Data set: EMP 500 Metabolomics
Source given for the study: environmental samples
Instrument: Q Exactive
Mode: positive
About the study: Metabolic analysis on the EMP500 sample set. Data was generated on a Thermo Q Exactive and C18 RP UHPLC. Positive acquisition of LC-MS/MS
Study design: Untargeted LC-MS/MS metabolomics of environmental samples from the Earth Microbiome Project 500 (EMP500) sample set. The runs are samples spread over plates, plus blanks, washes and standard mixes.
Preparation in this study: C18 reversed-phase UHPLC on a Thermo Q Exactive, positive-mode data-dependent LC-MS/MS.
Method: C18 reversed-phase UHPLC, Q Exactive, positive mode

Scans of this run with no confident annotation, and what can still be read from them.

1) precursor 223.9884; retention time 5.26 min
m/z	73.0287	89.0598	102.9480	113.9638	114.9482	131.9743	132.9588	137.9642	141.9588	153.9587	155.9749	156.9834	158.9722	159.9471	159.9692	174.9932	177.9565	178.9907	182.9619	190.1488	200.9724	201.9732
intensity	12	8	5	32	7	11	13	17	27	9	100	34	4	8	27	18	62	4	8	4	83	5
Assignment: Likely inorganic or metal-containing ion. (p = 0.80)

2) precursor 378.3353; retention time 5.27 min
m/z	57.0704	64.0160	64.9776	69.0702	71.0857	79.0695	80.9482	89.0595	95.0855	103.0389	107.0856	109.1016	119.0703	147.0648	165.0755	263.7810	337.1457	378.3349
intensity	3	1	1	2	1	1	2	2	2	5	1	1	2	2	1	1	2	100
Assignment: Ion C22H45NNaO2+, likely [M+Na]+ of C22H45NO2; structure open. This ion alone may not settle the call. (p = 0.74).
Peak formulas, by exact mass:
  378.3349: C22H45NNaO2+ precursor
  109.1016: C8H13+
  107.0856: C8H11+
  95.0855: C7H11+
  71.0857: C5H11+
  69.0702: C5H9+
  64.0160: C2H3NNa+
  57.0704: C4H9+

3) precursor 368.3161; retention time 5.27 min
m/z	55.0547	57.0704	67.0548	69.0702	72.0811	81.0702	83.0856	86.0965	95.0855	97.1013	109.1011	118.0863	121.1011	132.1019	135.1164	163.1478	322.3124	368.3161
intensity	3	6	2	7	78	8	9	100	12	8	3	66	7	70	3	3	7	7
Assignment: A weak lead: FA 16:1 amide of leucine, C22H41NO3, [M+H]+. (p = 0.67).
Peak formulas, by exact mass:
  368.3161: C22H42NO3+ precursor
  132.1019: C6H14NO2+
  121.1011: C9H13+
  118.0863: C5H12NO2+
  97.1013: C7H13+
  95.0855: C7H11+
  86.0965: C5H12N+
  83.0856: C6H11+
  81.0702: C6H9+
  72.0811: C4H10N+
  69.0702: C5H9+
  57.0704: C4H9+

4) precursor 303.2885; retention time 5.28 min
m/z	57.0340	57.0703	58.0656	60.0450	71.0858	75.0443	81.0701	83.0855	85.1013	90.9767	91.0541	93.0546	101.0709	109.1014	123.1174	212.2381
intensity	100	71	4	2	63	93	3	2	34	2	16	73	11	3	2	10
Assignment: A weak lead: MG O-15:0, C18H38O3, [M+H]+. (p = 0.54).
Peak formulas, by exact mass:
  93.0546: C3H9O3+
  85.1013: C6H13+
  75.0443: C3H7O2+
  71.0858: C5H11+
  57.0703: C4H9+
  57.0340: C3H5O+

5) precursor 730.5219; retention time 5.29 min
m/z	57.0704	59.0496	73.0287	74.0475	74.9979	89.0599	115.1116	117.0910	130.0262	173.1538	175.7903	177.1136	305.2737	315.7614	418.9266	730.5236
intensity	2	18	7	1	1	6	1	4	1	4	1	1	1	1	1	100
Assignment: Likely Bacteriohopanetetrol carbapseudopentose ether, CC(CCC(O)C(O)C(O)COC1C(N)C(O)C(O)C1(O)CO)C1CCC2(C)C1CCC1(C)C2CCC2C3(C)CCCC(C)(C)C3CCC21C or a close isomer (C41H73NO8, [M+Na]+). Class: Prenol lipids. This ion alone may not settle the call. (p = 0.76).
Peak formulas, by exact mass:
  730.5236: C41H73NNaO8+ precursor
  173.1538: C10H21O2+
  130.0262: C6H5NNaO+
  117.0910: C6H13O2+
  115.1116: C7H15O+
  73.0287: C3H5O2+
  59.0496: C3H7O+
  57.0704: C4H9+

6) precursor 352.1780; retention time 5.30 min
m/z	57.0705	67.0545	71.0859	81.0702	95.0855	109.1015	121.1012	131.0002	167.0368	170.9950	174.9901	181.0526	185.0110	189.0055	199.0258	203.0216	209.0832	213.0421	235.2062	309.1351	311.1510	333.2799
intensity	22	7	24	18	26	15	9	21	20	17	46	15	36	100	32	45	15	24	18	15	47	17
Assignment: Likely metal adduct ion. This scan alone may not settle the call. (p = 0.70)

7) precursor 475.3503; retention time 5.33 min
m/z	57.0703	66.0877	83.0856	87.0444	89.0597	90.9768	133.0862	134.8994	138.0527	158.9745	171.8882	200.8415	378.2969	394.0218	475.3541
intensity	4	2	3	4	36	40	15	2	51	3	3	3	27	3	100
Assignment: Low-mass fragments fit 133.0862 C6H13O3+, 89.0597 C4H9O2+, 87.0444 C4H7O2+, 83.0856 C6H11+, 57.0703 C4H9+. Formula: undetermined. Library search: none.

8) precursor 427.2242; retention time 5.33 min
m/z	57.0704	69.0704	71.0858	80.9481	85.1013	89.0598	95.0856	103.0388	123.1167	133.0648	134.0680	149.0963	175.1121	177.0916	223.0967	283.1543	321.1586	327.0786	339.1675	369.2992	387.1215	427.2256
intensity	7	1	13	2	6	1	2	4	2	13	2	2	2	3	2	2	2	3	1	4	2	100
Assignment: Low-mass fragments fit 149.0963 C10H13O+, 123.1167 C9H15+, 103.0388 C4H7O3+, 95.0856 C7H11+, 89.0598 C4H9O2+, 85.1013 C6H13+, 71.0858 C5H11+, 69.0704 C5H9+, 57.0704 C4H9+. Formula: undetermined. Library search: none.

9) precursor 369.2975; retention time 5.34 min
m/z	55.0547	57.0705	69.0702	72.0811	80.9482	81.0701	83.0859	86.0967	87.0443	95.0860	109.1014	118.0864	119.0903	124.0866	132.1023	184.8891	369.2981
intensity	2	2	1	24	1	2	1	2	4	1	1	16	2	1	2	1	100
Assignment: Tentative composition C20H42NaO4+. This ion alone may not settle the call.

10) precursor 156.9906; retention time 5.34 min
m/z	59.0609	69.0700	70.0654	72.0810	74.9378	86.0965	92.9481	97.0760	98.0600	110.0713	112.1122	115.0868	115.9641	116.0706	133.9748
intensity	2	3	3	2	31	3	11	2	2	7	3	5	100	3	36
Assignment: Likely inorganic or metal-containing ion. (p = 0.80)

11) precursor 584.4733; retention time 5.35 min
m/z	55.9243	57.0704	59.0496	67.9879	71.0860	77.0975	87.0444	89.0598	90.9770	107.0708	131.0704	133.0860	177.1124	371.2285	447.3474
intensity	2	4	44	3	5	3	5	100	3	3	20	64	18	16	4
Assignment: Tentatively CCCCCCCCCCCCCCOCCOCCOCCOCCOCCOCCOCCOCCO or a related isomer (C30H62O9, [M+NH4]+). Class: Organooxygen compounds. (p = 0.57).
Structure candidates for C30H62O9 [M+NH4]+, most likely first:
  CCCCCCCCCCCCCCOCCOCCOCCOCCOCCOCCOCCOCCO (57%)
  none of these (43%)
Peak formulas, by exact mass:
  371.2285: C16H35O9+
  177.1124: C8H17O4+
  133.0860: C6H13O3+
  131.0704: C6H11O3+
  89.0598: C4H9O2+
  87.0444: C4H7O2+
  71.0860: C5H11+
  59.0496: C3H7O+

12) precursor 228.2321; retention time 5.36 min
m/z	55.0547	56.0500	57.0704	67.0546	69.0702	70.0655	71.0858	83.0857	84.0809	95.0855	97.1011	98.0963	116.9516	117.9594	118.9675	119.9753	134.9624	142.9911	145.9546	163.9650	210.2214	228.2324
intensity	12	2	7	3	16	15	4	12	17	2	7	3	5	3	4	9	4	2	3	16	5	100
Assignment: Ion C14H30NO+, likely [M+H]+ of C14H29NO; structure open. (p = 0.89).
Peak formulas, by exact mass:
  228.2324: C14H30NO+ precursor
  210.2214: C14H28N+ (loss of H2O)
  98.0963: C6H12N+ (loss of C8H18O)
  97.1011: C7H13+ (loss of C7H17NO)
  95.0855: C7H11+ (loss of C7H19NO)
  84.0809: C5H10N+ (loss of C9H20O)
  83.0857: C6H11+ (loss of C8H19NO)
  71.0858: C5H11+ (loss of C9H19NO)
  70.0655: C4H8N+ (loss of C10H22O)
  69.0702: C5H9+ (loss of C9H21NO)
  67.0546: C5H7+ (loss of C9H23NO)
  57.0704: C4H9+ (loss of C10H21NO)
  56.0500: C3H6N+ (loss of C11H24O)
  55.0547: C4H7+ (loss of C10H23NO)

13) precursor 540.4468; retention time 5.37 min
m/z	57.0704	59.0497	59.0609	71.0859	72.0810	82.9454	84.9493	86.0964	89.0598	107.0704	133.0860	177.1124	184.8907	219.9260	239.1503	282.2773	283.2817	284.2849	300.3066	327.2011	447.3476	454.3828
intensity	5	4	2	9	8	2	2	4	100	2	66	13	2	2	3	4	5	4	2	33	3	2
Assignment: Tentatively CCCCCCCCCCCCCCOCCOCCOCCOCCOCCOCCOCCO or a related isomer (C28H58O8, [M+NH4]+). Class: Organooxygen compounds. (p = 0.59).
Structure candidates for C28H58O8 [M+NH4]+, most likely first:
  CCCCCCCCCCCCCCOCCOCCOCCOCCOCCOCCOCCO (59%)
  none of these (41%)
Peak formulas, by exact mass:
  327.2011: C14H31O8+
  71.0859: C5H11+
  57.0704: C4H9+

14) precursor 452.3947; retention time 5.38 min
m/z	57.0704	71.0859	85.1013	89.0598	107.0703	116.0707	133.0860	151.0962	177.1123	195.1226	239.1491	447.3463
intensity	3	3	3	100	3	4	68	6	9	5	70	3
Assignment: Likely CCCCCCCCCCCCCCOCCOCCOCCOCCOCCO or a close isomer (C24H50O6, [M+NH4]+). (p = 0.75).
Structure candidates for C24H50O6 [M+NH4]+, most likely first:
  CCCCCCCCCCCCCCOCCOCCOCCOCCOCCO (75%)
  none of these (25%)
Peak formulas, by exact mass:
  239.1491: C10H23O6+
  195.1226: C8H19O5+
  151.0962: C6H15O4+

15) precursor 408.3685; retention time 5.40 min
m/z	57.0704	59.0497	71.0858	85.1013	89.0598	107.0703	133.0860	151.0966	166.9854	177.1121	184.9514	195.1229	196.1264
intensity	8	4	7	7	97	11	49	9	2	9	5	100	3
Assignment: Tentatively 2-[2-[2-(2-tetradecoxyethoxy)ethoxy]ethoxy]ethanol, CCCCCCCCCCCCCCOCCOCCOCCOCCO or a related isomer (C22H46O5, [M+NH4]+). (p = 0.64).
Structure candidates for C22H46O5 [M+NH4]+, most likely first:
  2-[2-[2-(2-tetradecoxyethoxy)ethoxy]ethoxy]ethanol, CCCCCCCCCCCCCCOCCOCCOCCOCCO (64%)
  none of these (36%)
Peak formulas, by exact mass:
  195.1229: C8H19O5+
  151.0966: C6H15O4+
  107.0703: C4H11O3+
  85.1013: C6H13+
  71.0858: C5H11+
  57.0704: C4H9+

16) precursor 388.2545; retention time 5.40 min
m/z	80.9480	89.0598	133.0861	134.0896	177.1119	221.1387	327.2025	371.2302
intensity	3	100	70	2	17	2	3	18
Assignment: Likely Octaethylene glycol, OCCOCCOCCOCCOCCOCCOCCOCCO (C16H34O9, [M+NH4]+). (p = 0.90).
Structure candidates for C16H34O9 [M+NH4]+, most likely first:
  Octaethylene glycol, OCCOCCOCCOCCOCCOCCOCCOCCO (90%)
  none of these (10%)
Peak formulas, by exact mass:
  177.1119: C8H17O4+ (*CCOCCOCCOCCO)
  133.0861: C6H13O3+ (*CCOCCOCCO)
  89.0598: C4H9O2+ (*CCOCCO)

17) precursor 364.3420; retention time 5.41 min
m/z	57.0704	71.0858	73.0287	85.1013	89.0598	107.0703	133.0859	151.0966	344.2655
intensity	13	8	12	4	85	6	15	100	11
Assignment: Tentatively 2-[2-(2-tetradecoxyethoxy)ethoxy]ethanol, CCCCCCCCCCCCCCOCCOCCOCCO or a related isomer (C20H42O4, [M+NH4]+). (p = 0.51).
Structure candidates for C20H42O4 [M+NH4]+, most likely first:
  2-[2-(2-tetradecoxyethoxy)ethoxy]ethanol, CCCCCCCCCCCCCCOCCOCCOCCO (51%)
  2-[2-(2-tetradecan-2-yloxyethoxy)ethoxy]ethanol, CCCCCCCCCCCCC(C)OCCOCCOCCO (5%)
  none of these (44%)
Peak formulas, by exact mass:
  151.0966: C6H15O4+
  107.0703: C4H11O3+
  85.1013: C6H13+
  73.0287: C3H5O2+
  71.0858: C5H11+
  57.0704: C4H9+

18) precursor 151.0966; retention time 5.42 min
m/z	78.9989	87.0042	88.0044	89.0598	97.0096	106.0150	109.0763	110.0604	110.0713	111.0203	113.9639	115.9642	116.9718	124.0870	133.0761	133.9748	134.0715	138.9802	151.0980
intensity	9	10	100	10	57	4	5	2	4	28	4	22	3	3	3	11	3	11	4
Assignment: The ion is C6H15O4+. Some main peaks are unassigned, so the spectrum may be mixed.

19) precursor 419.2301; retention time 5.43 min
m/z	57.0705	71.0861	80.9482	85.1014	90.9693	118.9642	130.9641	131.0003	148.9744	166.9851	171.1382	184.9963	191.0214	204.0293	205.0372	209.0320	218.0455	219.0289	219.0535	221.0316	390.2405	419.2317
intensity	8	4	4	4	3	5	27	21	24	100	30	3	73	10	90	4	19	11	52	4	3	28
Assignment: Low-mass fragments fit 171.1382 C10H19O2+, 57.0705 C4H9+. Formula: undetermined. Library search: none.

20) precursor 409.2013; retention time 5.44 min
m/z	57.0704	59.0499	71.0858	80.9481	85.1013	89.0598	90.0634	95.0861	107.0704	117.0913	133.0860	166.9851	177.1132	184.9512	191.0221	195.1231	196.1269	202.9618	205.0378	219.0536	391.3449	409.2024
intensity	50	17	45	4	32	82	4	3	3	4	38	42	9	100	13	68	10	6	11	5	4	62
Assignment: Low-mass fragments fit 133.0860 C6H13O3+, 89.0598 C4H9O2+, 85.1013 C6H13+, 71.0858 C5H11+, 59.0499 C3H7O+, 57.0704 C4H9+. Formula: undetermined. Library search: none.

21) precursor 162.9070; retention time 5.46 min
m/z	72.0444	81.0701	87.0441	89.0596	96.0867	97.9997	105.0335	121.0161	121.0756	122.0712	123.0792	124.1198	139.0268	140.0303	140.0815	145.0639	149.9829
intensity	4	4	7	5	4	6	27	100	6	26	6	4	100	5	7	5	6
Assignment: Formula: undetermined. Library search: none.

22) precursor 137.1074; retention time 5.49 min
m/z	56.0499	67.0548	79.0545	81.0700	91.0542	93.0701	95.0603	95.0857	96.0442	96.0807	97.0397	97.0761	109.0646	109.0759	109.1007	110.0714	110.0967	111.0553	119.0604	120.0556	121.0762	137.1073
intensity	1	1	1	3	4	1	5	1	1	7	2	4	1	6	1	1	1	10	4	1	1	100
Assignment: The ion is C8H13N2+. (p = 0.93).
Peak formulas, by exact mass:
  137.1073: C8H13N2+ precursor
  121.0762: C7H9N2+ (loss of CH4)
  110.0967: C7H12N+ (loss of HCN)
  109.0759: C6H9N2+ (loss of C2H4)
  97.0761: C5H9N2+ (loss of C3H4)
  96.0807: C6H10N+ (loss of C2H3N)
  95.0857: C7H11+ (loss of CH2N2)
  95.0603: C5H7N2+ (loss of C3H6)
  93.0701: C7H9+ (loss of CH4N2)
  91.0542: C7H7+ (loss of CH6N2)
  81.0700: C6H9+ (loss of C2H4N2)
  79.0545: C6H7+ (loss of C2H6N2)
  67.0548: C5H7+ (loss of C3H6N2)
  56.0499: C3H6N+ (loss of C5H7N)
